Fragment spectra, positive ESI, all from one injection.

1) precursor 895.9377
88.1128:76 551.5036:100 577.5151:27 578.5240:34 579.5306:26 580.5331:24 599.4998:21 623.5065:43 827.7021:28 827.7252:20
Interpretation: Small ions: 88.1128 C5H14N+. Observed at 10.3 min.

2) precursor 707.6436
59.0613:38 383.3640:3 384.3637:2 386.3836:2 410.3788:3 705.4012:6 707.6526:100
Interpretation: Candidate ion formulas, none certain: C47H83N2O2+ (74% of fragment height). Small ions: 59.0613 C2H7N2+. Observed at 10.6 min.

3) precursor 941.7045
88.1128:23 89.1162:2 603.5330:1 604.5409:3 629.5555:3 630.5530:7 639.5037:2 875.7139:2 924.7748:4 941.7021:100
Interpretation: Composition C59H98KO6+; not identified further. This ion alone may not settle the call. Observed at 10.0 min.

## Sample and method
Sample metadata: method: reversed-phase LC-MS QTOF positive mode; run type: pooled QC
Title: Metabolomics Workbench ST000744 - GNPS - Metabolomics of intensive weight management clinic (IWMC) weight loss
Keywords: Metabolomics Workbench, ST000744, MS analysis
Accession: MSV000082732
